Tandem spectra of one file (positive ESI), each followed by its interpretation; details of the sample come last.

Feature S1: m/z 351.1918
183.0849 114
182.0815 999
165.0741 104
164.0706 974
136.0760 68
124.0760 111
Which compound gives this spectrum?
Best ion formula, uncertain: C18H27N2O5+. This ion alone may not settle the call. Confidence 0.80. Retention time: 197 s.
Peaks:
182.0815: C9H12NO3+
164.0706: C9H10NO2+
136.0760: C8H10NO+
124.0760: C7H10NO+

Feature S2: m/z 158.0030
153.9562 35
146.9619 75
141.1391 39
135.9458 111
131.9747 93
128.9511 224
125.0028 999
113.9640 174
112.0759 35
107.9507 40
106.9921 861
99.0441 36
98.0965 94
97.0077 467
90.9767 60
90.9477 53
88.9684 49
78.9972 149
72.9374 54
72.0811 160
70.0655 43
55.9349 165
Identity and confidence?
Unassigned. Retention time: 200 s.

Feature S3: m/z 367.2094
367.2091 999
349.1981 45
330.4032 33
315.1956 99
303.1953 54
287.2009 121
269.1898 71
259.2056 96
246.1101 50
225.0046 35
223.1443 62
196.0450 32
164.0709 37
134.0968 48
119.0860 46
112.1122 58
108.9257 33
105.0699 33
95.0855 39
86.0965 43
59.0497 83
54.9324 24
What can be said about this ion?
Mass differences fit H2O to 349.1981. Fragments with one fitting formula: 134.0968 C9H12N+, 119.0860 C9H11+, 112.1122 C7H14N+, 105.0699 C8H9+, 95.0855 C7H11+, 86.0965 C5H12N+, 59.0497 C3H7O+. Commonly read as 86.0965 (leucine or isoleucine immonium), though other structures fit. Retention time: 202 s.

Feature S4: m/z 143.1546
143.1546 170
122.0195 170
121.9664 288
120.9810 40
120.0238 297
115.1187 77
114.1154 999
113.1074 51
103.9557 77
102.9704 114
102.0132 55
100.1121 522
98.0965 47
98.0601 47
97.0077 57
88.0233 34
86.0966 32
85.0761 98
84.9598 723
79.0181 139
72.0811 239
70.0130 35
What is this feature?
C8H19N2+; most likely C8H18N2 as [M+H]+. No structure assigned. Confidence 0.73. Retention time: 207 s.
Peaks:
143.1546: precursor
113.1074: C6H13N2+
100.1121: C6H14N+
98.0965: C6H12N+
85.0761: C4H9N2+
72.0811: C4H10N+

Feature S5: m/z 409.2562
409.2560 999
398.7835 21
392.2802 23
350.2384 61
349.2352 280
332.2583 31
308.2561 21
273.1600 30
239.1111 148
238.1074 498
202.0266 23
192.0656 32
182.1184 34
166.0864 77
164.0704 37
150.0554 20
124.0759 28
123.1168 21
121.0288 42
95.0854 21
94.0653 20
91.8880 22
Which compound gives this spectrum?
Best ion formula, uncertain: C21H38NaO6+. A better scan would help confirm this. Retention time: 208 s.

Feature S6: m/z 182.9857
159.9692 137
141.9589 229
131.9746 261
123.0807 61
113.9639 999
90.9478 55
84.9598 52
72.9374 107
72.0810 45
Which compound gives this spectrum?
Reads as inorganic or metal-containing ion. Confidence 0.80. Retention time: 211 s.

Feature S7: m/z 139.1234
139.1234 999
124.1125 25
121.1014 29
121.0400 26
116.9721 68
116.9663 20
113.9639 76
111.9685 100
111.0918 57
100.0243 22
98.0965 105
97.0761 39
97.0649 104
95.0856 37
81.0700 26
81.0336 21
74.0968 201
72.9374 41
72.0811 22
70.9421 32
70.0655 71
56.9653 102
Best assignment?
Best ion formula, uncertain: C8H15N2+. The call may need more than this one scan. Retention time: 211 s.

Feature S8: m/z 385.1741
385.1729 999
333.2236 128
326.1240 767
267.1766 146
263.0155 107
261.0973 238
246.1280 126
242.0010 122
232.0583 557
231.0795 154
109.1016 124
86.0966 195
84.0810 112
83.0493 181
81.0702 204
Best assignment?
C19H26N2NaO5+; most likely C19H26N2O5 as [M+Na]+. No structure assigned. This ion alone may not settle the call. Confidence 0.80. Retention time: 218 s.
Peaks:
385.1729: precursor
326.1240: C16H19N2NaO4+•
261.0973: C12H16NNaO4+•
246.1280: C18H16N+
232.0583: C10H11NNaO4+
109.1016: C8H13+
86.0966: C5H12N+
84.0810: C5H10N+
83.0493: C5H7O+
81.0702: C6H9+

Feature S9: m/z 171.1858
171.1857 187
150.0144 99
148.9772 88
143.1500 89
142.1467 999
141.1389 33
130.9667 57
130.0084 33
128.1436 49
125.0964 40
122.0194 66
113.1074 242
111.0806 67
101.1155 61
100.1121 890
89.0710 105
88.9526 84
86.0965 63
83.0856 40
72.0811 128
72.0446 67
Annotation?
C10H23N2+; most likely C10H22N2 as [M+H]+. No structure assigned. Confidence 0.88. Retention time: 219 s.
Structure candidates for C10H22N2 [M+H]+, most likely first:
N,N,N',N'-tetraethylethene-1,2-diamine, CCN(C=CN(CC)CC)CC: 15%
not listed: 85%
Peaks:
171.1857: precursor
128.1436: C8H18N+
113.1074: C6H13N2+
100.1121: C6H14N+
86.0965: C5H12N+
83.0856: C6H11+
72.0811: C4H10N+

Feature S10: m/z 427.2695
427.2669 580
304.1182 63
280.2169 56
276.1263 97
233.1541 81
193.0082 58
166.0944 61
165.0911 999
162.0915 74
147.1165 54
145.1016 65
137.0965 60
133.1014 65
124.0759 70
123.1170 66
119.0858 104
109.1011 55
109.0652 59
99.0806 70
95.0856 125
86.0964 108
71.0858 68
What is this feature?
Fragments with one fitting formula: 147.1165 C11H15+, 145.1016 C11H13+, 137.0965 C9H13O+, 133.1014 C10H13+, 124.0759 C7H10NO+, 123.1170 C9H15+, 119.0858 C9H11+, 109.1011 C8H13+, 109.0652 C7H9O+, 99.0806 C6H11O+, 95.0856 C7H11+, 86.0964 C5H12N+, 71.0858 C5H11+. Retention time: 221 s.

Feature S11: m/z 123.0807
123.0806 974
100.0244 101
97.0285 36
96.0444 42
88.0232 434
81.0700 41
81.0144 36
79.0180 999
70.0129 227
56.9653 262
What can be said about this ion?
C8H11O+; most likely C8H10O as [M+H]+. No structure assigned. Retention time: 222 s.

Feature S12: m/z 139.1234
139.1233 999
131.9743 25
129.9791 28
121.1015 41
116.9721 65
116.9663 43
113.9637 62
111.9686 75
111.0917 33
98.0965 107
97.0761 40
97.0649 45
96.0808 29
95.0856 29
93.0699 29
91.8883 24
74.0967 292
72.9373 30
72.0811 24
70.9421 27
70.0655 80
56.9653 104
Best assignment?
Best ion formula, uncertain: C8H15N2+. The call may need more than this one scan. Confidence 0.73. Retention time: 223 s.
Peaks:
139.1233: precursor
111.0917: C6H11N2+
98.0965: C6H12N+
97.0761: C5H9N2+
96.0808: C6H10N+
95.0856: C7H11+
93.0699: C7H9+
74.0967: C4H12N+
72.0811: C4H10N+
70.0655: C4H8N+

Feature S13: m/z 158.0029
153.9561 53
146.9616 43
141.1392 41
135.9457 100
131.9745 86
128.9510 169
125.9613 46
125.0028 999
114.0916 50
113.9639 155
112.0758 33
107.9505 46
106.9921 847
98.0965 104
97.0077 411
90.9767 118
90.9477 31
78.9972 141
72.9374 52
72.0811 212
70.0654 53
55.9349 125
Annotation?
No confident match or formula. Retention time: 229 s.

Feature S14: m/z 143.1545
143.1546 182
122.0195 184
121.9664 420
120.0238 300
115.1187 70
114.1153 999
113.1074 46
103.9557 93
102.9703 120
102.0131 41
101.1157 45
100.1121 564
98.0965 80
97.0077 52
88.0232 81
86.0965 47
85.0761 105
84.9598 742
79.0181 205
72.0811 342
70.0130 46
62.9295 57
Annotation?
C8H19N2+; most likely C8H18N2 as [M+H]+. No structure assigned. Confidence 0.73. Retention time: 229 s.
Peaks:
143.1546: precursor
113.1074: C6H13N2+
100.1121: C6H14N+
98.0965: C6H12N+
86.0965: C5H12N+
85.0761: C4H9N2+
72.0811: C4H10N+

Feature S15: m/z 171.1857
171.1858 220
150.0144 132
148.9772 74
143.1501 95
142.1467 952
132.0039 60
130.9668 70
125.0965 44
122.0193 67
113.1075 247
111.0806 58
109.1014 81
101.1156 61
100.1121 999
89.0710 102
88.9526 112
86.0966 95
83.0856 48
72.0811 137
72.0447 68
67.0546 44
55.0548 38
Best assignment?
C10H23N2+; most likely C10H22N2 as [M+H]+. No structure assigned. Confidence 0.87. Retention time: 230 s.
Structure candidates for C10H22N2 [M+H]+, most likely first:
N,N,N',N'-tetraethylethene-1,2-diamine, CCN(C=CN(CC)CC)CC: 15%
not listed: 85%
Peaks:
171.1858: precursor
113.1075: C6H13N2+
100.1121: C6H14N+
86.0966: C5H12N+
83.0856: C6H11+
72.0811: C4H10N+
67.0546: C5H7+

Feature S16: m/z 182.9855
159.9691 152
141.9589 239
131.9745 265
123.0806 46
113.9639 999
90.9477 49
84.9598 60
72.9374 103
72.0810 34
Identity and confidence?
Reads as inorganic or metal-containing ion. Confidence 0.80. Retention time: 239 s.

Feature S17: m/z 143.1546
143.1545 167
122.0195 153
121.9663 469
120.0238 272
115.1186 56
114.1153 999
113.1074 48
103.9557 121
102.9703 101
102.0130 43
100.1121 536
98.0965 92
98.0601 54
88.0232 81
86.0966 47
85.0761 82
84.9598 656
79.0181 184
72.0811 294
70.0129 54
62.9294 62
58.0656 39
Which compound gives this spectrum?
C8H19N2+; most likely C8H18N2 as [M+H]+. No structure assigned. Retention time: 240 s.

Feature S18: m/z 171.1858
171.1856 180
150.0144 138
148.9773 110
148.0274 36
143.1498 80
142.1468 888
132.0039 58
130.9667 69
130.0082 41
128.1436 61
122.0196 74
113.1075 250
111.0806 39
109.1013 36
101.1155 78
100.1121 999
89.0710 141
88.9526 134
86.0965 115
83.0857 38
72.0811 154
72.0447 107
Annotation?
C10H23N2+; most likely C10H22N2 as [M+H]+. No structure assigned. Confidence 0.87. Retention time: 241 s.
Structure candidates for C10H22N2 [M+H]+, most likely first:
N,N,N',N'-tetraethylethene-1,2-diamine, CCN(C=CN(CC)CC)CC: 15%
not listed: 85%
Peaks:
171.1856: precursor
128.1436: C8H18N+
113.1075: C6H13N2+
100.1121: C6H14N+
86.0965: C5H12N+
72.0811: C4H10N+

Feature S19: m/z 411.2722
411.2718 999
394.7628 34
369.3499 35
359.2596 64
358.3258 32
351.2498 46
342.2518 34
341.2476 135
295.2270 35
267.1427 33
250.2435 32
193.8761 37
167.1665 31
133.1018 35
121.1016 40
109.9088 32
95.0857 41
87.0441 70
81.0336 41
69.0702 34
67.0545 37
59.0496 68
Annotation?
Fragments with one fitting formula: 133.1018 C10H13+, 121.1016 C9H13+, 95.0857 C7H11+, 87.0441 C4H7O2+, 81.0336 C5H5O+, 69.0702 C5H9+, 67.0545 C5H7+, 59.0496 C3H7O+. Retention time: 243 s.

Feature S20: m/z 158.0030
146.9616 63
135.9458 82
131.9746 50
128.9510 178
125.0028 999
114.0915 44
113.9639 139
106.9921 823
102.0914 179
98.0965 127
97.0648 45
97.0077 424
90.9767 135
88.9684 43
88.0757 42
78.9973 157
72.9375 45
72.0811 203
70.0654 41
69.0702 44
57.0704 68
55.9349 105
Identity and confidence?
No annotation. Retention time: 243 s.

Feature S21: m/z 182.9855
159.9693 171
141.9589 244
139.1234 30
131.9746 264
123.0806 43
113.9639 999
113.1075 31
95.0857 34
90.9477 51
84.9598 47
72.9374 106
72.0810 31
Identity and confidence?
Reads as inorganic or metal-containing ion. Confidence 0.80. Retention time: 250 s.

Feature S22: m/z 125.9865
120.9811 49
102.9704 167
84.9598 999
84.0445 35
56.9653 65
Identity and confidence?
Reads as calcium adduct ion (CaC3H4NO2+). Confidence 0.65. Retention time: 250 s.

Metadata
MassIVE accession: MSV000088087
